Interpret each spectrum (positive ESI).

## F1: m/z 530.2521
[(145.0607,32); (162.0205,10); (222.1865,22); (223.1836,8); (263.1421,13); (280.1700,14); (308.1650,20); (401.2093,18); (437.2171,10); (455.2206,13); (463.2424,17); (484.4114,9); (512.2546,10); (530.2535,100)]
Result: Losses from the precursor: C2H5NO2 to 455.2206, C5H7NO3 to 401.2093. Fragments with one fitting formula: 145.0607 C5H9N2O3+. Formula candidates: C24H40N3O8S+, score 0.15. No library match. RT = 340 s

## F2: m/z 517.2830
[(133.1023,11); (199.1461,17); (208.0612,9); (213.1657,14); (295.2295,11); (319.2450,15) <C21H35S+>; (337.2533,11) <C24H33O+>; (462.2643,28); (463.2054,12); (463.2495,100) <C26H39O5S+ (loss of 3 H2O)>; (464.2594,39) <C26H40O5S+•>; (481.2603,52) <C26H41O6S+ (loss of 2 H2O)>; (482.2725,11); (514.2827,14)]
Result: Ion C26H45O8S+, likely [M+H]+ of C26H44O8S; structure open. Class: Steroids and steroid derivatives. RT = 307 s.
Structure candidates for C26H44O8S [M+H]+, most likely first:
0.22 CC(CCC(=O)OCCS(=O)(=O)O)C1CCC2C3C(O)CC4CC(O)CCC4(C)C3CC(O)C12C
0.78 none of these

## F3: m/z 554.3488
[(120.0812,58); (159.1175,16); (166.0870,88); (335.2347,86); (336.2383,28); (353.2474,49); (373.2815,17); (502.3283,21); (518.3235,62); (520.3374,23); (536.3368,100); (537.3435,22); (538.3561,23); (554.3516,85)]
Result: Fragments with one fitting formula: 166.0870 C9H12NO2+, 159.1175 C12H15+, 120.0812 C8H10N+. Possible markers: 120.0812 (phenylalanine immonium). No confident formula. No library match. RT = 353 s

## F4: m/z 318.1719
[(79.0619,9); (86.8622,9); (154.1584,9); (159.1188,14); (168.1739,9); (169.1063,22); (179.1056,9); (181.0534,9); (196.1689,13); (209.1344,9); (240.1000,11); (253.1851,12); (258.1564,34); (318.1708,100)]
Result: Fragments with one fitting formula: 154.1584 C10H20N+. No confident formula. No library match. RT = 297 s

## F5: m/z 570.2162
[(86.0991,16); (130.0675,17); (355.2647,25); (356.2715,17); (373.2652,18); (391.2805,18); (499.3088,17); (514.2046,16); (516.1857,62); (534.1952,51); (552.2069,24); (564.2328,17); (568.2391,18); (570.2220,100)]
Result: Losses from the precursor: H2O to 552.2069, 2 H2O to 534.1952, 3 H2O to 516.1857. No confident formula. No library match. RT = 286 s

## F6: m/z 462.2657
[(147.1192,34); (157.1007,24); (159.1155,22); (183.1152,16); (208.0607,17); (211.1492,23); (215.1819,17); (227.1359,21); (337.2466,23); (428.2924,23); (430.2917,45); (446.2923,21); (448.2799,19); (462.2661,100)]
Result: The ion is C26H40NO4S+. A better scan would help confirm this. RT = 285 s

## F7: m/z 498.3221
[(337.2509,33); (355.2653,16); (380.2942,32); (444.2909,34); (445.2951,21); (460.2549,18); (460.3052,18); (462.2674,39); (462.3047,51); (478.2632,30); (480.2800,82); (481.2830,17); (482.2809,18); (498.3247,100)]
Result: The ion is C27H48NO5S+. A better scan would help confirm this. RT = 298 s

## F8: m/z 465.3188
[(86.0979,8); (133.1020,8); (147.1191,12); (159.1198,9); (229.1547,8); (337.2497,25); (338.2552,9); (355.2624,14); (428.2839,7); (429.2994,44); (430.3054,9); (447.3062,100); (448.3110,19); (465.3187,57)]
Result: Ion formula probably C27H45O6+. A better scan would help confirm this. RT = 300 s

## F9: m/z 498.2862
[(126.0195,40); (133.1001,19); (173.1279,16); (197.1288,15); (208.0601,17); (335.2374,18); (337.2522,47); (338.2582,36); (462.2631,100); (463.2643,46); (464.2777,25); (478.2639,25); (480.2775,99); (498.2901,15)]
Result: Ion C26H44NO6S+, likely [M+H]+ of C26H43NO6S; structure open. RT = 305 s

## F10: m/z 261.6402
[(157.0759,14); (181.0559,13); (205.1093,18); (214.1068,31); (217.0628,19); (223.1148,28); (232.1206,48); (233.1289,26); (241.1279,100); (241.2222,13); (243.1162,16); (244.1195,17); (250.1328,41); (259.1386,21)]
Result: No confident formula. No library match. RT = 318 s

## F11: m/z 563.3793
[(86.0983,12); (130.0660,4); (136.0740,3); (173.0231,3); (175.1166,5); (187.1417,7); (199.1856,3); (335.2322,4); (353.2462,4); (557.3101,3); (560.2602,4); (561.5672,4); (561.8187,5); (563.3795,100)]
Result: Ion formula probably C30H51N4O6+. Another ion of the same compound would help confirm this. RT = 256 s

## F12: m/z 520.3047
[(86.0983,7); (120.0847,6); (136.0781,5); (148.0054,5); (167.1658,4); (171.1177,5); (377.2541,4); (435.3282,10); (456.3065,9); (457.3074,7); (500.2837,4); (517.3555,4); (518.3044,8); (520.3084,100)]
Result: The ion is C27H47NNaO5S+. Another ion of the same compound would help confirm this. RT = 297 s

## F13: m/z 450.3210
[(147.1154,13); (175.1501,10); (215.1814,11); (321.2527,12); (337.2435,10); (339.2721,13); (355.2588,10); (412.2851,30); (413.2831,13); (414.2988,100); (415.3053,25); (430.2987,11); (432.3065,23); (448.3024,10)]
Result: Tentatively glycodeoxycholic acid, CC(CCC(=O)NCC(=O)O)C1CCC2C3CCC4CC(O)CCC4(C)C3CC(O)C12C (C26H43NO5, [M+H]+). RT = 310 s

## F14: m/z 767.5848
[(175.1499,5); (195.1380,5) <C12H19O2+>; (275.1976,5); (355.2614,4); (357.2786,100) <C24H37O2+>; (358.2816,26); (375.2890,18) <C24H39O3+>; (376.2954,6)]
Result: Ion formula probably C48H79O7+. This spectrum alone may not be enough to confirm it. RT = 354 s

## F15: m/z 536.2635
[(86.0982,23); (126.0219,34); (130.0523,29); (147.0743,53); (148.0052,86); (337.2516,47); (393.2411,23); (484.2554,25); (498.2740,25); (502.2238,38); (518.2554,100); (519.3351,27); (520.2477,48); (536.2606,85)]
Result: Losses from the precursor: H2O to 518.2554. No confident formula. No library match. RT = 257 s

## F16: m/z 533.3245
[(148.0022,16); (171.1151,15); (319.2407,19); (337.2510,65) <C16H37N2O3S+>; (411.2165,16) <C17H35N2O7S+>; (462.2118,17); (462.2675,100) <C26H40NO4S+ (loss of H9NO3)>; (463.2661,21); (480.2778,35) <C26H42NO5S+ (loss of 2 H2O + NH3)>; (484.2589,16); (498.2905,39) <C26H44NO6S+ (loss of H2O + NH3)>; (516.3006,50) <C26H46NO7S+ (loss of NH3)>; (517.3087,35) <C26H47NO7S+•>; (533.3177,24)]
Result: Likely Taurocholic acid, CC(CCC(=O)NCCS(=O)(=O)O)C1CCC2C3C(O)CC4CC(O)CCC4(C)C3CC(O)C12C or a close isomer (C26H45NO7S, [M+NH4]+). RT = 288 s.
Structure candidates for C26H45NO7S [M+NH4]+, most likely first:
0.09 CC(CCC(=O)NCCS(=O)(=O)O)C1CCC2C3(O)CCC4CC(O)CCC4(C)C3CC(O)C12C
0.09 Taurocholic acid, CC(CCC(=O)NCCS(=O)(=O)O)C1CCC2C3C(O)CC4CC(O)CCC4(C)C3CC(O)C12C
0.03 CC(CCC(=O)NCCS(=O)(=O)O)C1CCC2C3C(O)CC4CC(O)CCC4(C)C3(O)CCC12C
0.79 none of these

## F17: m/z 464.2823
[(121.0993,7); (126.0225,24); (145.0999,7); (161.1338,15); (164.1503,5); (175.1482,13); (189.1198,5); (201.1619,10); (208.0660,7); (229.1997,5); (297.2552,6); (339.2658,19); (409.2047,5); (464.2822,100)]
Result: The ion is C26H42NO4S+. RT = 260 s

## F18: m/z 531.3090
[(126.0213,52); (335.2366,22); (353.2493,19); (411.2563,12) <C23H39O4S+>; (460.2542,24) <C26H38NO4S+ (loss of H9NO3)>; (462.2569,12) <C25H38N2O4S+•>; (478.2667,31); (479.2646,14); (480.2623,23); (496.2729,100) <C26H42NO6S+ (loss of H2O + NH3)>; (497.2741,38); (498.2680,16); (514.2808,32); (515.2850,12)]
Result: Ion C26H47N2O7S+, likely [M+NH4]+ of C26H43NO7S; structure open. Class: Steroids and steroid derivatives. RT = 256 s.
Structure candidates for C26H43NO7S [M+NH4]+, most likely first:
0.22 7-oxo-taurodeoxycholate, CC(CCC(=O)NCCS(=O)(=O)O)C1CCC2C3C(=O)CC4CC(O)CCC4(C)C3CC(O)C12C
0.04 CC(CCC(=O)NCCS(=O)(=O)O)C1CCC2C3C(=CC(O)C12C)C1(C)CCC(O)CC1CC3O
0.74 none of these

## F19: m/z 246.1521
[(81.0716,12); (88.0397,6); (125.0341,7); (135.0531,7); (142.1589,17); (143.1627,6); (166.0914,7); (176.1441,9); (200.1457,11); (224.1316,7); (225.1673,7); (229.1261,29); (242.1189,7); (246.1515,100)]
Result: Ion formula probably C12H24NO2S+. RT = 295 s

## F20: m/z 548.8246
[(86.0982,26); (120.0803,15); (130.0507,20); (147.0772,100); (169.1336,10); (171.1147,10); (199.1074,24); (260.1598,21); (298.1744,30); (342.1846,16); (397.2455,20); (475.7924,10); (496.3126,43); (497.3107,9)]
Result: Fragments with one fitting formula: 169.1336 C9H17N2O+, 130.0507 C5H8NO3+, 120.0803 C8H10N+. Possible markers: 120.0803 (phenylalanine immonium). No confident formula. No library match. RT = 261 s

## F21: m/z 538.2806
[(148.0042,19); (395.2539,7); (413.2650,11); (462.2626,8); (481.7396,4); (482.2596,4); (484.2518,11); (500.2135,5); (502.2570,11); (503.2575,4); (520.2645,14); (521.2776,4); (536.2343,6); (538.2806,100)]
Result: Tentatively Taurocholic acid, CC(CCC(=O)NCCS(=O)(=O)O)C1CCC2C3C(O)CC4CC(O)CCC4(C)C3CC(O)C12C or a related isomer (C26H45NO7S, [M+Na]+). RT = 282 s

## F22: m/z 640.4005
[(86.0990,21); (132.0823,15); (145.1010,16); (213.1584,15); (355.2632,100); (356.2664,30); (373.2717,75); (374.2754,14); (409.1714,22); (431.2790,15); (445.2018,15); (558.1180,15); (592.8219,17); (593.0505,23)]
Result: Fragments with one fitting formula: 145.1010 C11H13+. No confident formula. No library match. RT = 352 s

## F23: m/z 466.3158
[(76.0406,7); (159.1172,10) <C12H15+>; (161.1349,8); (319.2408,6) <C24H31+>; (337.2527,22) <C24H33O+>; (338.2569,6); (355.2630,17) <C24H35O2+>; (412.2839,24) <C26H38NO3+ (loss of 3 H2O)>; (413.2879,8); (430.2944,100) <C26H40NO4+ (loss of 2 H2O)>; (431.2989,24); (448.3032,26); (464.2766,9); (466.3144,6) <C26H44NO6+ precursor>]
Result: Tentatively glycohyocholic acid, CC(CCC(=O)NCC(=O)O)C1CCC2C3C(O)C(O)C4CC(O)CCC4(C)C3CCC12C or a related isomer (C26H43NO6, [M+H]+). Class: Steroids and steroid derivatives. RT = 277 s

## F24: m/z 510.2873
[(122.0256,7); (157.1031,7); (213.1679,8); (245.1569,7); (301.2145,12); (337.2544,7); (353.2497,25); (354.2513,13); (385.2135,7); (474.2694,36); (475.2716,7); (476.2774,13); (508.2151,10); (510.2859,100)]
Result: Ion formula probably C27H44NO6S+. RT = 309 s

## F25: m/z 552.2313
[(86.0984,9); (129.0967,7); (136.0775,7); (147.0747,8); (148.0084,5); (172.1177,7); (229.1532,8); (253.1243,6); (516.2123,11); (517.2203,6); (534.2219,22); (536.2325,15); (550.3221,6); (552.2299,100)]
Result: Losses from the precursor: H2O to 534.2219, 2 H2O to 516.2123. No confident formula. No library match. RT = 255 s

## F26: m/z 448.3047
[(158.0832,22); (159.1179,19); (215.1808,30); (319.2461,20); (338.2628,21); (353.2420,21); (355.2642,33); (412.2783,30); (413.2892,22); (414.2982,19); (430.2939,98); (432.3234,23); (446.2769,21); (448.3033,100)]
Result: The ion is C26H42NO5+. RT = 280 s

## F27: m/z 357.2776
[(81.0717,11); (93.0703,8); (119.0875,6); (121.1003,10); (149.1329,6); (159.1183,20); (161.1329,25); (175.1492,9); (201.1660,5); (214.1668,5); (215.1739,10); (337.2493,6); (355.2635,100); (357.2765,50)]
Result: The ion is C24H37O2+. RT = 306 s

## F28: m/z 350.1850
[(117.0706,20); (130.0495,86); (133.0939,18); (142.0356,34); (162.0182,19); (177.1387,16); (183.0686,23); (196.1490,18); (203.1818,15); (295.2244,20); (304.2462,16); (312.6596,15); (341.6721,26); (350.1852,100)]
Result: Fragments with one fitting formula: 130.0495 C5H8NO3+, 117.0706 C9H9+. No confident formula. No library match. RT = 298 s

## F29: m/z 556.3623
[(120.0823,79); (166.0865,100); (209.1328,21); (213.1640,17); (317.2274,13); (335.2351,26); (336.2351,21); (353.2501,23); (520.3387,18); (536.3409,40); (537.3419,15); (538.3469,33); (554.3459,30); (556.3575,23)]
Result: Tentatively Phe-CA, CC(CCC(=O)NC(Cc1ccccc1)C(=O)O)C1CCC2C3C(O)CC4CC(O)CCC4(C)C3CC(O)C12C or a related isomer (C33H49NO6, [M+H]+). RT = 352 s

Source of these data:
Species: Mus musculus
MS platform: maXis
Preparation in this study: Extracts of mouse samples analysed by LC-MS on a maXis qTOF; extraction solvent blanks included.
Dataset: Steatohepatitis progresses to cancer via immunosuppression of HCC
